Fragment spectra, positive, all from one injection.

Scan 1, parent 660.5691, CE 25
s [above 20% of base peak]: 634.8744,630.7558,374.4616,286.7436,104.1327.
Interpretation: Composition C40H79KNO3+; not identified further. This ion alone may not settle the call. Much of the strong signal is not assigned to this ion. tR 13.0 min.

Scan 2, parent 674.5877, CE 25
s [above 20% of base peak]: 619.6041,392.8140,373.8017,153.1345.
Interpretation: Likely inorganic or metal-containing ion. (p = 0.65). tR 13.6 min.

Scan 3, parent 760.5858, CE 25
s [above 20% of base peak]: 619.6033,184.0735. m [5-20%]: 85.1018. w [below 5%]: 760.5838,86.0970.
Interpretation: Likely formula C42H82NO8P ([M+H]+, ion C42H83NO8P+). Likely class: Glycerophospholipids. (p = 0.92) The spectrum may be mixed. tR 12.8 min.
Annotated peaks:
85.1018 C6H13+
86.0970 C5H12N+
184.0735 C5H15NO4P+
619.6033 C41H79O3+
760.5838 C42H83NO8P+ precursor

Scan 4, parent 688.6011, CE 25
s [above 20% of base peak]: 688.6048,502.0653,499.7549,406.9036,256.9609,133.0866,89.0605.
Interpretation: Composition C42H83KNO3+; not identified further. This ion alone may not settle the call. tR 13.3 min.

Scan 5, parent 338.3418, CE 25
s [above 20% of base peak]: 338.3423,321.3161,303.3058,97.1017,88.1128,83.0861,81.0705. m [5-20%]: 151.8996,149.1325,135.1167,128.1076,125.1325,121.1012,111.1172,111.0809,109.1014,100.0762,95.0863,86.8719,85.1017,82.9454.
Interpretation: Likely the lipid FA 22:1 amide (C22H43NO, [M+H]+). (p = 0.82). tR 13.2 min.
Annotated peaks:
81.0705 C6H9+
83.0861 C6H11+
85.1017 C6H13+
88.1128 C5H14N+
95.0863 C7H11+
97.1017 C7H13+
100.0762 C5H10NO+
109.1014 C8H13+
111.0809 C7H11O+
111.1172 C8H15+
121.1012 C9H13+
125.1325 C9H17+
128.1076 C7H14NO+
135.1167 C10H15+
149.1325 C11H17+
303.3058 C22H39+ (H2O + NH3 lost)
321.3161 C22H41O+ (NH3 lost)
338.3423 C22H44NO+ precursor

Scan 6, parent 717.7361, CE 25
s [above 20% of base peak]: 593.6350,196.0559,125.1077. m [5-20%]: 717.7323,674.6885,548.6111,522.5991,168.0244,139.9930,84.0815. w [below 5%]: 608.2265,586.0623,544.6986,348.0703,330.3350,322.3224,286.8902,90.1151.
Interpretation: Fragments with one fitting formula: 125.1077 C7H13N2+, 84.0815 C5H10N+. tR 12.9 min.

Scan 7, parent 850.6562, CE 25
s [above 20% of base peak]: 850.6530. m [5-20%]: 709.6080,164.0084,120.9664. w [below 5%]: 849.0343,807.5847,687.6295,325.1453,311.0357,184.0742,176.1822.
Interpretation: Tentative composition C48H93KNO8+. This ion alone may not settle the call. tR 13.0 min.

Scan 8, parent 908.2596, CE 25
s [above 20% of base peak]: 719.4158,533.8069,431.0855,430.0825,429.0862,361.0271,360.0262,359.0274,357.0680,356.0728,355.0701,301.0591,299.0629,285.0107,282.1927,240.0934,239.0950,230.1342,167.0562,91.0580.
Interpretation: Likely siloxane background ion. (p = 0.95). tR 13.4 min.

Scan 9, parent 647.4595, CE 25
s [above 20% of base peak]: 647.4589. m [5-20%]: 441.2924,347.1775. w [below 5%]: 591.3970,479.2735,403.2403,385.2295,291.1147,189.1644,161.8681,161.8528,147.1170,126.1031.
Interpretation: Tentatively Irgafos 168, CC(C)(C)c1ccc(OP(Oc2ccc(C(C)(C)C)cc2C(C)(C)C)Oc2ccc(C(C)(C)C)cc2C(C)(C)C)c(C(C)(C)C)c1 (C42H63O3P, [M+H]+). Likely class: Benzene and substituted derivatives. (p = 0.60). tR 12.8 min.
Chance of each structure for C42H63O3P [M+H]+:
Irgafos 168, CC(C)(C)c1ccc(OP(Oc2ccc(C(C)(C)C)cc2C(C)(C)C)Oc2ccc(C(C)(C)C)cc2C(C)(C)C)c(C(C)(C)C)c1 0.60
tris(3,5-ditert-butylphenyl) phosphite, CC(C)(C)c1cc(OP(Oc2cc(C(C)(C)C)cc(C(C)(C)C)c2)Oc2cc(C(C)(C)C)cc(C(C)(C)C)c2)cc(C(C)(C)C)c1 0.04
other 0.36
Annotated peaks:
147.1170 C11H15+
189.1644 C14H21+
403.2403 C24H36O3P+
479.2735 C30H40O3P+
591.3970 C38H56O3P+ (C4H8 lost)
647.4589 C42H64O3P+ precursor

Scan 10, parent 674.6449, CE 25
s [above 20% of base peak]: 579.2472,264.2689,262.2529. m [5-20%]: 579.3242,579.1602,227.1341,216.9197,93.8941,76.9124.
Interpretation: Tentative composition C44H84NO3+. tR 13.1 min.

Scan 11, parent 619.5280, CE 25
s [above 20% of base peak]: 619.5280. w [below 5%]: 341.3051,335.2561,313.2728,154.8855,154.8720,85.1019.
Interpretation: Composition C37H72NaO5+; not identified further. A better scan would help confirm this. tR 12.8 min.

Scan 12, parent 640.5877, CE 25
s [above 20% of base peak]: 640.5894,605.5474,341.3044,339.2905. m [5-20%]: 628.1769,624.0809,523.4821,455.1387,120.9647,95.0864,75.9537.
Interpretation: Composition C39H78NO5+; not identified further. A better scan would help confirm this. tR 12.8 min.

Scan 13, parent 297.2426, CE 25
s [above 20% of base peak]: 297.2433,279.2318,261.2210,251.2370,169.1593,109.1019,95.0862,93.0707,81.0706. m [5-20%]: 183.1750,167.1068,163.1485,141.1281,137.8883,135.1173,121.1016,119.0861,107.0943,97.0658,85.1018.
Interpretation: Composition C18H33O3+; not identified further. (p = 1.00). tR 13.1 min.
Annotated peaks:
81.0706 C6H9+
85.1018 C6H13+
93.0707 C7H9+
95.0862 C7H11+
97.0658 C6H9O+
109.1019 C8H13+
119.0861 C9H11+
121.1016 C9H13+
135.1173 C10H15+
141.1281 C9H17O+
163.1485 C12H19+
167.1068 C10H15O2+
169.1593 C11H21O+
183.1750 C12H23O+
297.2433 C18H33O3+ precursor

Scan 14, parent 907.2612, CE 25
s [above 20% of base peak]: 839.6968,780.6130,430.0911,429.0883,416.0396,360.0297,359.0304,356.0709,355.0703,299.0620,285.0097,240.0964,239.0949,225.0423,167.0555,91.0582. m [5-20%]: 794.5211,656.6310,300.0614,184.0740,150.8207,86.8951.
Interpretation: Likely siloxane background ion. (p = 0.95). tR 13.4 min.

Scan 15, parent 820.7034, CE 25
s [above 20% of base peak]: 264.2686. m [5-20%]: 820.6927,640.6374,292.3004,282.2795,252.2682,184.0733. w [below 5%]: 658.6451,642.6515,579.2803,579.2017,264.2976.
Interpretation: Composition C50H94NO7+; not identified further. A better scan would help confirm this. tR 13.0 min.

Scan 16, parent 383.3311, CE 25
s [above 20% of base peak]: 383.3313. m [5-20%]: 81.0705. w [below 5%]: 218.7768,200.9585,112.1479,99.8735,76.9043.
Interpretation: Tentative composition C27H43O+. A better scan would help confirm this. tR 13.2 min.

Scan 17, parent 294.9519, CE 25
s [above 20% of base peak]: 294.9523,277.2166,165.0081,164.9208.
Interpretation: Likely inorganic or metal-containing ion. A better scan would help confirm this. (p = 0.78). tR 13.2 min.

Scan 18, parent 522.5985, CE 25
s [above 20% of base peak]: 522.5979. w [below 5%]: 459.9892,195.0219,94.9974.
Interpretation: Tentative composition C36H76N+. tR 13.6 min.

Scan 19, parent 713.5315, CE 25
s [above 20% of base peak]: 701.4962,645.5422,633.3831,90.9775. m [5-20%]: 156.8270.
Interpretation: Ranked ion formulas (unconfirmed): C39H73N2O9+ (34% of fragment height). tR 12.8 min.

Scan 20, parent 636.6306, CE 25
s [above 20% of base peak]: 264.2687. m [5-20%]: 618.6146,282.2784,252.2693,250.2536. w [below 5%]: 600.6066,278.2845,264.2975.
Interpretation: Composition C41H82NO3+; not identified further. tR 13.5 min.

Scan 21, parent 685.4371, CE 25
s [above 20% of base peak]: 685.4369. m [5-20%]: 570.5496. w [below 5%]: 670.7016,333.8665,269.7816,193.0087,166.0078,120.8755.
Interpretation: Composition C42H63NaO4P+; not identified further. This ion alone may not settle the call. tR 12.9 min.

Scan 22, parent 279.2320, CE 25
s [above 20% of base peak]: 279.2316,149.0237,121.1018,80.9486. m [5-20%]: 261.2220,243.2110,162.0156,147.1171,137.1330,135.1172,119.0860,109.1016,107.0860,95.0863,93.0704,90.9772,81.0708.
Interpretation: Fragments with one fitting formula: 147.1171 C11H15+, 137.1330 C10H17+, 135.1172 C10H15+, 121.1018 C9H13+, 119.0860 C9H11+, 109.1016 C8H13+, 107.0860 C8H11+, 95.0863 C7H11+, 93.0704 C7H9+, 81.0708 C6H9+. The spectrum may be mixed. tR 13.3 min.

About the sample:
Organism or sample type: Homo sapiens
Acquired on: Thermo Q Exactive Orbitrap
Method: positive ion mode
Material: renal cancer cells
Genotype: STBD1 knockdown (shSTBD1)
Medium: DMEM with 10% fetal bovine serum
Strain: RCC4
Extract: methanol-chloroform lipid extraction
Data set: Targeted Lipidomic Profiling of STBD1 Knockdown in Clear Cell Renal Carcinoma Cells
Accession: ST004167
